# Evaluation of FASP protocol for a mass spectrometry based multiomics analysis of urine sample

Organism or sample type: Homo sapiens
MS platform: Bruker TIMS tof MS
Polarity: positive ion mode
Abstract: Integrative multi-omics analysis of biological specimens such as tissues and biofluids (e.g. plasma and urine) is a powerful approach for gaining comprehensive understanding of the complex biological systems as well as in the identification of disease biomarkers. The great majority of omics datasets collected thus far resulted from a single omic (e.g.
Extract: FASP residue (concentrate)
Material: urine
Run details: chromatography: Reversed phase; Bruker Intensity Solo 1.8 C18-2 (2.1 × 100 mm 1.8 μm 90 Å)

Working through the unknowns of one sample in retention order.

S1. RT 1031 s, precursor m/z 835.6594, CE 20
• 835.660=1.00 = precursor
• 652.595=0.99 = C42H79NNaO2+
• 184.073=0.87
• 146.979=0.67
• 776.587=0.35 = C44H84NNaO6P+ (loss of C3H9N)
• 653.593=0.34
• 651.584=0.30
• 777.592=0.25
• 652.535=0.24 = C37H76NNaO4P+
• 833.583=0.23
• 313.266=0.18
• 651.525=0.16
• 653.541=0.16
• 654.470=0.16
Ion formula probably C47H93N2NaO6P+. Estimated probability 0.57.

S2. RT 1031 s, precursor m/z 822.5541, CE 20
• 184.072=1.00 = C5H15NO4P+
• 146.980=0.33
• 639.488=0.33
• 822.558=0.29 = precursor
• 638.480=0.28 = C41H67O3P+•
• 820.540=0.24
• 640.495=0.19
• 641.506=0.14 = C34H74O8P+
• 637.475=0.13 = C34H70O8P+
• 804.549=0.13 = C46H79NO8P+ (loss of H2O)
• 625.510=0.11
• 124.998=0.11
• 640.474=0.09
• 654.613=0.09 = C44H80NO2+
Ion C46H81NO9P+, likely [M+H]+ of C46H80NO9P; structure open. Class: Glycerophospholipids. Estimated probability 0.74. The spectrum may be mixed.

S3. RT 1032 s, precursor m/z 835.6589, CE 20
• 184.073=1.00
• 835.662=0.95 = precursor
• 652.592=0.90
• 146.980=0.66 = C2H5NaO4P+
• 653.595=0.65
• 650.578=0.50
• 833.639=0.46
• 654.596=0.40
• 651.526=0.32
• 776.587=0.32 = C44H84NNaO6P+ (loss of C3H9N)
• 86.095=0.32 = C5H12N+
• 833.591=0.28
• 652.530=0.22
• 650.518=0.20
Ion formula probably C47H93N2NaO6P+. Estimated probability 0.57.

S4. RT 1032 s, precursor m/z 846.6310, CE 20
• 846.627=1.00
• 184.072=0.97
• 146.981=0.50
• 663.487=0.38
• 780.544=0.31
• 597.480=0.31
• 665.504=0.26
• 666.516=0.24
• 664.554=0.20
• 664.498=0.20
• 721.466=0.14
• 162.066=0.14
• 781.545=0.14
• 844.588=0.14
Ion formula probably C50H89NO7P+. A better scan would help confirm this.

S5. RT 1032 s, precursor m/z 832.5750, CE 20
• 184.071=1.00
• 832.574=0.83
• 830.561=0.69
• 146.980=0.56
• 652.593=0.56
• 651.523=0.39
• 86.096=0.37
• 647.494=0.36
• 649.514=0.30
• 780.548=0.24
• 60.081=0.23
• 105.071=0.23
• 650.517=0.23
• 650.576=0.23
By mass alone: 86.096 C5H12N+, 60.081 C3H10N+.

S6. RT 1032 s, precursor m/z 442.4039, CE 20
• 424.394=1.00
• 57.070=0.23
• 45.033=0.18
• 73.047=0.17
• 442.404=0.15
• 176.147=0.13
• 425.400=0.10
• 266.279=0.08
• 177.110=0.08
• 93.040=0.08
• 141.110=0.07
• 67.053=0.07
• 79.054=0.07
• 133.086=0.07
Neutral losses: H2O to 424.394. By mass alone: 79.054 C6H7+, 57.070 C4H9+, 45.033 C2H5O+. Candidate ion formulas, none certain: C27H56NOS+ (40% of fragment height).

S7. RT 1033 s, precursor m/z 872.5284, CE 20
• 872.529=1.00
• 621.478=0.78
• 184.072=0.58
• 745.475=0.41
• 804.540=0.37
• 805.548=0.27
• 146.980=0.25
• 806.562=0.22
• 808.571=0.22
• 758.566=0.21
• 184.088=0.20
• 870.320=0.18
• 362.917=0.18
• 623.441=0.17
No annotation.

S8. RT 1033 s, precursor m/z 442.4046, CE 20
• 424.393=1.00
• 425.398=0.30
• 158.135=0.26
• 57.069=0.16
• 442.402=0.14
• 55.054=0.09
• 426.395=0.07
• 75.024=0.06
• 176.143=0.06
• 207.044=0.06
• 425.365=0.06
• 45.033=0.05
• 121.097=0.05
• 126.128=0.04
By mass alone: 121.097 C4H13N2O2+, 57.069 C4H9+, 55.054 C4H7+, 45.033 C2H5O+. Candidate ion formulas, none certain: C27H56NOS+ (36% of fragment height).

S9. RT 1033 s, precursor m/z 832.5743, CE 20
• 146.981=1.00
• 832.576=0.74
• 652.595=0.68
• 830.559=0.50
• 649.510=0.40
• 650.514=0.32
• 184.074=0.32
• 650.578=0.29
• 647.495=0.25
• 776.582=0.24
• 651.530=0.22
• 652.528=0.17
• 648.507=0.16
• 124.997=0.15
Ion formula probably C48H83NO8P+. A better scan would help confirm this.

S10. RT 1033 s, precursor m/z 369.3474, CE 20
• 147.116=1.00 = C11H15+
• 43.055=0.92 = C3H7+
• 57.070=0.90 = C4H9+
• 219.207=0.56
• 45.034=0.53
• 85.102=0.40
• 369.345=0.40 = precursor
• 91.053=0.38
• 329.317=0.33 = C24H41+ (loss of C3H4)
• 148.117=0.30
• 233.227=0.28
• 184.104=0.12
• 63.930=0.09
• 249.111=0.09
Ion formula probably C27H45+. Possibly formed in the source. Estimated probability 0.88.

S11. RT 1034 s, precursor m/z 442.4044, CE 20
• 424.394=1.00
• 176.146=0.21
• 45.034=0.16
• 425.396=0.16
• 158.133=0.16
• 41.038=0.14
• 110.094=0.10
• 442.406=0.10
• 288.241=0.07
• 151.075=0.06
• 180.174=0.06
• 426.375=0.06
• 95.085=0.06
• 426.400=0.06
Neutral losses: H2O to 424.394. By mass alone: 95.085 C7H11+, 45.034 C2H5O+, 41.038 C3H5+. Candidate ion formulas, none certain: C27H56NOS+ (46% of fragment height).

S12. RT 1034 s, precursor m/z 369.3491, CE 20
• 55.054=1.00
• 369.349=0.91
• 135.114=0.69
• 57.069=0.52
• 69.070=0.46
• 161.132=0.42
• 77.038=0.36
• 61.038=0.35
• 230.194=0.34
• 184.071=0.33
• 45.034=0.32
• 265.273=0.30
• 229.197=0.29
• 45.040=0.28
By mass alone: 161.132 C12H17+, 77.038 C6H5+, 69.070 C5H9+, 55.054 C4H7+.

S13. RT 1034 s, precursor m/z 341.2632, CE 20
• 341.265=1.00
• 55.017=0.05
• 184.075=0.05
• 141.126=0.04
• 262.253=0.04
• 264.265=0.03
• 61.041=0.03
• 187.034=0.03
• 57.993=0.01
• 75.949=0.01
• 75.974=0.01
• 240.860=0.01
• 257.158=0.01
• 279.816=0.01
By mass alone: 141.126 C9H17O+, 55.017 C3H3O+.

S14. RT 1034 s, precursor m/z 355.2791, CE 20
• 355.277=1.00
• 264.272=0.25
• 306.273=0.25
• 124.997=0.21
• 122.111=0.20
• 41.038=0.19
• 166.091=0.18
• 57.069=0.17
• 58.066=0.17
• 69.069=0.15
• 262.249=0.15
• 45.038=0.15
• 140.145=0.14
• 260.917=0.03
By mass alone: 69.069 C5H9+, 41.038 C3H5+.

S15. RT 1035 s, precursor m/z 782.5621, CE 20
• 184.072=1.00 = C5H15NO4P+
• 782.561=0.43 = precursor
• 780.544=0.19
• 146.981=0.18
• 185.074=0.06
• 124.999=0.05 = C2H6O4P+
• 597.480=0.05 = C32H70O7P+
• 600.500=0.03
• 575.501=0.03
• 149.132=0.03
• 109.100=0.02
• 576.503=0.02
• 104.108=0.02
• 599.489=0.02
Ion formula probably C44H81NO8P+. Estimated probability 0.70.

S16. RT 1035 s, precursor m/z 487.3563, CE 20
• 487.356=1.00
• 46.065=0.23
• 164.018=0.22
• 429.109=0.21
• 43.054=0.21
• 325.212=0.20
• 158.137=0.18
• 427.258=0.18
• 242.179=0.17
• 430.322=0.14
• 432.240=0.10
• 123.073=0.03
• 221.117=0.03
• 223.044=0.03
By mass alone: 46.065 C2H8N+, 43.054 C3H7+.

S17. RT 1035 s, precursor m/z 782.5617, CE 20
• 184.072=1.00 = C5H15NO4P+
• 782.561=0.32 = precursor
• 146.980=0.15
• 124.999=0.10 = C2H6O4P+
• 780.544=0.09
• 599.493=0.06
• 575.499=0.05 = C37H67O4+
• 597.480=0.04 = C32H70O7P+
• 185.076=0.04
• 598.485=0.04
• 577.512=0.04
• 721.473=0.03
• 578.521=0.03
• 576.504=0.02
Ion formula probably C44H81NO8P+. Estimated probability 0.70.

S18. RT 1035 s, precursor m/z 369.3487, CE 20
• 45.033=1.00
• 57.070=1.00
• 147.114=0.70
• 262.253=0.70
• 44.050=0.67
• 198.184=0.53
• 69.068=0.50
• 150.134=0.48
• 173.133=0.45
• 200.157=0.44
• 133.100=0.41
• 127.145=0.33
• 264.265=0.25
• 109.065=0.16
Ion formula probably C27H45+. Possibly formed in the source. Some main peaks are unassigned, so the spectrum may be mixed.

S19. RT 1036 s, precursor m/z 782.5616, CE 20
• 184.072=1.00 = C5H15NO4P+
• 782.559=0.25 = precursor
• 146.980=0.15
• 780.545=0.11
• 185.075=0.06
• 598.486=0.04
• 124.998=0.04
• 721.472=0.04
• 575.498=0.03
• 577.515=0.03
• 599.494=0.03
• 597.481=0.03
• 147.984=0.02
• 578.519=0.01
Ion formula probably C44H81NO8P+. Class: Glycerophospholipids. Estimated probability 0.70.

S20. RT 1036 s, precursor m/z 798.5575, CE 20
• 184.072=1.00 = C5H15NO4P+
• 780.550=0.11 = C44H79NO8P+ (loss of H2O)
• 782.561=0.10
• 146.981=0.09
• 796.528=0.07
• 783.566=0.07
• 185.076=0.05
• 621.479=0.05 = C34H70O7P+
• 798.560=0.04 = precursor
• 796.575=0.04
• 781.550=0.04
• 60.079=0.03
• 265.251=0.03
• 786.595=0.03
A weak lead: PC 36:4;O, C44H80NO9P, [M+H]+. A better scan would help confirm this. Estimated probability 0.69.

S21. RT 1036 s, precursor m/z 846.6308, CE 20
• 846.629=1.00 = precursor
• 184.073=0.61 = C5H15NO4P+
• 597.483=0.52
• 661.472=0.45
• 663.492=0.42 = C39H70NO5P+•
• 185.074=0.23
• 146.982=0.22 = C4H4O4P+
• 780.545=0.22
• 844.540=0.16
• 664.553=0.15
• 844.661=0.15
• 721.473=0.14
• 804.540=0.13
• 191.179=0.13 = C14H23+
A weak lead: PC O-42:7, C50H88NO7P, [M+H]+. A better scan would help confirm this. Estimated probability 0.69.

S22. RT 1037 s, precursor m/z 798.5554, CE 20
• 184.072=1.00 = C5H15NO4P+
• 780.545=0.16
• 782.560=0.16
• 796.519=0.11
• 185.077=0.10
• 146.981=0.09
• 798.556=0.08 = precursor
• 781.550=0.04
• 796.619=0.04
• 760.576=0.04
• 162.957=0.04
• 796.571=0.04
• 611.456=0.04
• 613.468=0.03
A weak lead: PC 36:4;O, C44H80NO9P, [M+H]+. A better scan would help confirm this. Estimated probability 0.69.

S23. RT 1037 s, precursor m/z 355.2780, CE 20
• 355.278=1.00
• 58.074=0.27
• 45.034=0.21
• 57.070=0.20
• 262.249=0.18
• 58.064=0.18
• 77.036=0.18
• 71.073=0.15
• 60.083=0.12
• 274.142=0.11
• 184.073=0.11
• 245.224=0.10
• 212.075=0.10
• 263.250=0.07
By mass alone: 58.064 C3H8N+, 57.070 C4H9+.

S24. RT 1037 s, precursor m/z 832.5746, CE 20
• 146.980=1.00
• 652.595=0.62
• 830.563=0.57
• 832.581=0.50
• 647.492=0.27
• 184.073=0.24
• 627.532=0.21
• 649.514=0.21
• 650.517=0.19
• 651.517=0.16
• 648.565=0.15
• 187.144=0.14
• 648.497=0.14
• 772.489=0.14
Ion formula probably C48H83NO8P+. A better scan would help confirm this.

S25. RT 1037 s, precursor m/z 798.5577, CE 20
• 184.072=1.00 = C5H15NO4P+
• 782.568=0.11
• 796.511=0.10
• 798.556=0.08 = precursor
• 780.547=0.08 = C44H79NO8P+ (loss of H2O)
• 796.606=0.07
• 783.564=0.06
• 781.547=0.06
• 796.577=0.05
• 613.468=0.05
• 796.534=0.05
• 146.980=0.05
• 652.597=0.04
• 623.497=0.04
Probably PC 36:4;O, C44H80NO9P, as [M+H]+. Estimated probability 0.74.

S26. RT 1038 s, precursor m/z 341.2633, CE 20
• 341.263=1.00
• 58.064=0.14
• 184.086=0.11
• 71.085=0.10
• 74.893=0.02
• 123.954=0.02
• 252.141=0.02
By mass alone: 71.085 C5H11+, 58.064 C3H8N+.

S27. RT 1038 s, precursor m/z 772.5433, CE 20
• 184.072=1.00 = C5H15NO4P+
• 772.544=0.17 = precursor
• 185.076=0.08
• 770.595=0.05
• 756.546=0.05
• 86.097=0.04
• 770.566=0.04
• 87.100=0.03
• 146.979=0.03
• 166.062=0.03
• 652.594=0.03
• 125.000=0.03
• 45.033=0.03
• 195.001=0.03
Probably PC 34:3;O, C42H78NO9P, as [M+H]+. Estimated probability 0.84.

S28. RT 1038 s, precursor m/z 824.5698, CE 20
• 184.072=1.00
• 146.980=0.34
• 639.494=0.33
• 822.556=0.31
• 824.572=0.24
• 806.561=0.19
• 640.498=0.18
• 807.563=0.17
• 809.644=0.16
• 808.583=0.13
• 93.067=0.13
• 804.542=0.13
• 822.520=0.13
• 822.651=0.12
The ion is C46H83NO9P+. A better scan would help confirm this.

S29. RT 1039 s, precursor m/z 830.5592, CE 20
• 184.072=1.00
• 146.980=0.77 = C2H5NaO4P+
• 830.557=0.73 = precursor
• 649.504=0.63
• 828.545=0.47
• 650.578=0.32 = C42H77NNaO2+
• 647.491=0.27
• 71.085=0.25 = C5H11+
• 648.563=0.21
• 649.565=0.21 = C41H78O3P+
• 651.526=0.21
• 625.511=0.21
• 810.591=0.20
• 71.070=0.19
Ion formula probably C46H82NNaO8P+. A better scan would help confirm this. Estimated probability 0.72.
